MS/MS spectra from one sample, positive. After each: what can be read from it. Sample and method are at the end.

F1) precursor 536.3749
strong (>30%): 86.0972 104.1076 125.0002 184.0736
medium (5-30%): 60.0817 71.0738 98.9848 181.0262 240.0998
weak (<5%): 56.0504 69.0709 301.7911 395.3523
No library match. No confident formula. Fragments with one fitting formula: 104.1076 C5H14NO+, 86.0972 C5H12N+, 60.0817 C3H10N+. Often a marker: 104.1076 (choline); isomers are possible. The spectrum may be mixed. Retention 199 s. Collision energy 40.

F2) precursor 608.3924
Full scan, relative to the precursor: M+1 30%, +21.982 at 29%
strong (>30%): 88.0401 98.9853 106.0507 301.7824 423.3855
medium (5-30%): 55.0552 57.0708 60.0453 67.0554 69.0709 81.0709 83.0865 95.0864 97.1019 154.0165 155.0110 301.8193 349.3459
Tentatively the lipid LPS 24:1 (C30H58NO9P, [M+H]+). Estimated probability 0.57. Retention 199 s. Collision energy 40.
Peak assignments: 423.3855: C27H51O3+ | 155.0110: C3H8O5P+ | 106.0507: C3H8NO3+ | 98.9853: H4O4P+ | 97.1019: C7H13+ | 95.0864: C7H11+ | 88.0401: C3H6NO2+ | 83.0865: C6H11+ | 81.0709: C6H9+ | 69.0709: C5H9+ | 67.0554: C5H7+ | 60.0453: C2H6NO+ | 57.0708: C4H9+ | 55.0552: C4H7+

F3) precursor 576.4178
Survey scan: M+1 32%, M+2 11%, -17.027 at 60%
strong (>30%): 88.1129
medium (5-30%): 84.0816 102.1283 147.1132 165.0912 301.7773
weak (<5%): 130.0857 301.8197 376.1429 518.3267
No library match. No confident formula. Fragments with one fitting formula: 147.1132 C6H15N2O2+, 102.1283 C6H16N+, 88.1129 C5H14N+, 84.0816 C5H10N+. Retention 199 s. Collision energy 40.

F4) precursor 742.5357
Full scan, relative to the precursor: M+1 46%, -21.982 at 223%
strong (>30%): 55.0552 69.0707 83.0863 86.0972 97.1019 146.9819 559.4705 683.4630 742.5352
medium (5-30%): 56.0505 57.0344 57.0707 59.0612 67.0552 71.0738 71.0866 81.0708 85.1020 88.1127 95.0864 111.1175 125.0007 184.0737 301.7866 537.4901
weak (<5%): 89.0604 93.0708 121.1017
Probably PC 31:0, C39H78NO8P, as [M+Na]+. Estimated probability 0.80. Retention 200 s. Collision energy 40.
Peak assignments: 742.5352: C39H78NNaO8P+ (precursor) | 146.9819: C2H5NaO4P+ | 121.1017: C9H13+ | 111.1175: C8H15+ | 97.1019: C7H13+ | 95.0864: C7H11+ | 88.1127: C5H14N+ | 86.0972: C5H12N+ | 85.1020: C6H13+ | 83.0863: C6H11+ | 81.0708: C6H9+ | 71.0866: C5H11+ | 69.0707: C5H9+ | 67.0552: C5H7+ | 57.0707: C4H9+ | 57.0344: C3H5O+ | 56.0505: C3H6N+ | 55.0552: C4H7+

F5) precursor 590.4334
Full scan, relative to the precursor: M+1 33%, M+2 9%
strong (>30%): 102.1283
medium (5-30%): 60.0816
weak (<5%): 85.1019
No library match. Formula candidates: C35H61NO4P+ 0.39. Fragments with one fitting formula: 102.1283 C6H16N+, 60.0816 C3H10N+. Retention 200 s. Collision energy 40.

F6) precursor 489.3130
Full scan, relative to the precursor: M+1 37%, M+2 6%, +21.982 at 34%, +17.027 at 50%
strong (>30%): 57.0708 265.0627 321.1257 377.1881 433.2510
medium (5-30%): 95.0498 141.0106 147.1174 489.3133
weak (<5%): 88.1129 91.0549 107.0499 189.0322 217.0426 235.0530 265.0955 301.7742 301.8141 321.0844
Likely formula C29H45O4P ([M+H]+, ion C29H46O4P+). Retention 200 s. Collision energy 40.

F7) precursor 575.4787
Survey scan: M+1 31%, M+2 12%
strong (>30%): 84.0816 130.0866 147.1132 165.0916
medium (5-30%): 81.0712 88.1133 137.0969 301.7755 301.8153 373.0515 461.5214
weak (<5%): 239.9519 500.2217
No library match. Formula candidates: C35H63N2O4+ 0.85. If right, neutral C35H62N2O4, [M+H]+. Under C35H63N2O4+: fragments: 165.0916 C10H13O2+, 147.1132 C6H15N2O2+, 137.0969 C9H13O+, 130.0866 C6H12NO2+, 88.1133 C5H14N+, 84.0816 C5H10N+, 81.0712 C6H9+. Retention 200 s. Collision energy 40.

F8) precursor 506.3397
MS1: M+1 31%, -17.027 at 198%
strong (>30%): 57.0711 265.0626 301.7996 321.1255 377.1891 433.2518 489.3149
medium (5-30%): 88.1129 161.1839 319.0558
Best ion formula, uncertain: C29H49NO4P+. Estimated probability 0.76. Retention 200 s. Collision energy 40.
Peak assignments: 489.3149: C29H46O4P+ (NH3 lost) | 433.2518: C25H38O4P+ (C4H11N lost) | 377.1891: C21H30O4P+ | 57.0711: C4H9+

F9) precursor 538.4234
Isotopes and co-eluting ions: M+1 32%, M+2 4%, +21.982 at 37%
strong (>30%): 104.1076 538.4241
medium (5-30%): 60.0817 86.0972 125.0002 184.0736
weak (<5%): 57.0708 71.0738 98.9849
Likely formula C28H60NO6P ([M+H]+, ion C28H61NO6P+). Estimated probability 0.88. Retention 201 s. Collision energy 40.
Peak assignments: 538.4241: C28H61NO6P+ (precursor) | 184.0736: C5H15NO4P+ | 125.0002: C2H6O4P+ | 104.1076: C5H14NO+ | 86.0972: C5H12N+ | 60.0817: C3H10N+

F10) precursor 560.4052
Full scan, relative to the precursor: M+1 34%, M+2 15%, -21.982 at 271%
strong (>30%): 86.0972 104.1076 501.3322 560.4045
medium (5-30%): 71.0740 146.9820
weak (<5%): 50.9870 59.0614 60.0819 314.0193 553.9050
Probably LPC O-20:0, C28H60NO6P, as [M+Na]+. Estimated probability 0.77. Retention 201 s. Collision energy 40.
Peak assignments: 560.4045: C28H60NNaO6P+ (precursor) | 146.9820: C2H5NaO4P+ | 104.1076: C5H14NO+ | 86.0972: C5H12N+

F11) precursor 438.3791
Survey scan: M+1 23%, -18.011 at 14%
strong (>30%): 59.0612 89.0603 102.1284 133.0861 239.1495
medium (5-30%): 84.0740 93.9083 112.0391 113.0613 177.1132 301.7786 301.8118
The ion is C23H52NO6+. Estimated probability 0.96. Retention 201 s. Collision energy 40.
Peak assignments: 239.1495: C10H23O6+ | 113.0613: C6H9O2+

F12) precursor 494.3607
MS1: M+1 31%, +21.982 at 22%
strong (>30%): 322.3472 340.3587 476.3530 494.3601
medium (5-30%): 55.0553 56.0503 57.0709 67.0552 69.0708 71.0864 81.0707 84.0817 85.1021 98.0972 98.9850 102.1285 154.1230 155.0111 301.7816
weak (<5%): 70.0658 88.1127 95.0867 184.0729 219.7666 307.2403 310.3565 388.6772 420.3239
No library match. No confident formula. Neutral losses: H2O to 476.3530. Fragments with one fitting formula: 102.1285 C6H16N+, 98.0972 C6H12N+, 85.1021 C6H13+, 84.0817 C5H10N+, 81.0707 C6H9+, 71.0864 C5H11+, 69.0708 C5H9+, 67.0552 C5H7+, 56.0503 C3H6N+. Often a marker: 84.0817 (lysine or pipecolate immonium); isomers are possible. Retention 202 s. Collision energy 40.

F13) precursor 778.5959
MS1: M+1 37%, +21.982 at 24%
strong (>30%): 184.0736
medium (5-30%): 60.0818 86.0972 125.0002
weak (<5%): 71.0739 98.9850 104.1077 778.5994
Likely formula C42H85NO9P ([M]+, ion C42H85NO9P+). Class: Glycerophospholipids. Estimated probability 0.75. Retention 202 s. Collision energy 40.
Peak assignments: 778.5994: C42H85NO9P+ (precursor) | 184.0736: C5H15NO4P+ | 125.0002: C2H6O4P+ | 86.0972: C5H12N+ | 60.0818: C3H10N+

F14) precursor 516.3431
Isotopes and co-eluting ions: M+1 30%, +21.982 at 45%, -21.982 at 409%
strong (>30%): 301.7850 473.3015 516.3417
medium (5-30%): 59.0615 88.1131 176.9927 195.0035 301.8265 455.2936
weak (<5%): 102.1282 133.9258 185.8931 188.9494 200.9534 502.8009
Tentatively the lipid LPE O-20:1 (C25H52NO6P, [M+Na]+). Estimated probability 0.67. Retention 202 s. Collision energy 40.
Peak assignments: 516.3417: C25H52NNaO6P+ (precursor) | 473.3015: C23H47NaO6P+ (C2H5N lost) | 455.2936: C23H45NaO5P+ (C2H7NO lost) | 195.0035: C3H9NaO6P+ | 176.9927: C3H7NaO5P+ | 102.1282: C6H16N+ | 88.1131: C5H14N+

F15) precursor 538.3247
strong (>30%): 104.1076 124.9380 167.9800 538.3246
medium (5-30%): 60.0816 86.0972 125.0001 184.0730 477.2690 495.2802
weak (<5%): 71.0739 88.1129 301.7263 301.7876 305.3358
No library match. No confident formula. Fragments with one fitting formula: 104.1076 C5H14NO+, 86.0972 C5H12N+, 60.0816 C3H10N+. Often a marker: 104.1076 (choline); isomers are possible. The spectrum may be mixed. Retention 203 s. Collision energy 40.

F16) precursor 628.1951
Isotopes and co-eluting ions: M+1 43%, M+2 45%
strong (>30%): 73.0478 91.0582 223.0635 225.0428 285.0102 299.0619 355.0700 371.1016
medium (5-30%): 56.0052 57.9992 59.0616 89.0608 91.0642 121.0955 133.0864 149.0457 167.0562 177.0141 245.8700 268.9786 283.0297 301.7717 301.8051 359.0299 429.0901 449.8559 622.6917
Likely siloxane background ion. Estimated probability 0.95. Retention 203 s. Collision energy 40.

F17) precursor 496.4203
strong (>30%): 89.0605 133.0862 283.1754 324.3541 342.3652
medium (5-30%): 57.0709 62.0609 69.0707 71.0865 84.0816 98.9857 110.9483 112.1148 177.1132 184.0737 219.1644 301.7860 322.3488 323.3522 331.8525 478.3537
Best ion formula, uncertain: C26H58NO7+. The spectrum may be mixed. Retention 203 s. Collision energy 40.

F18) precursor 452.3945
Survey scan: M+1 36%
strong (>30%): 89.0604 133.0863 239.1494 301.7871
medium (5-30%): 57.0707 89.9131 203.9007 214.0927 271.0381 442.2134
Likely CCCCCCCCCCCCCCOCCOCCOCCOCCOCCO or a close isomer (C24H50O6, [M+NH4]+). Estimated probability 0.72. Retention 204 s. Collision energy 40.
Possible structures for C24H50O6 [M+NH4]+ (probability): CCCCCCCCCCCCCCOCCOCCOCCOCCOCCO, p=72% | something else, p=28%
Peak assignments: 239.1494: C10H23O6+ | 57.0707: C4H9+

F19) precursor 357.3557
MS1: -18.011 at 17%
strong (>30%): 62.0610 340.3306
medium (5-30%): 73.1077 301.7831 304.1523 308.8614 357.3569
The ion is C22H46NO2+. What was isolated is the M+1 isotope of that ion. Retention 205 s. Collision energy 40.

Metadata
Source: Homo sapiens
Instrument: Thermo Q Exactive HF hybrid Orbitrap
Material: A549 cells
Strain: A549
Time: 4 days
Treatment: mock infection (DMEM only)
Dataset: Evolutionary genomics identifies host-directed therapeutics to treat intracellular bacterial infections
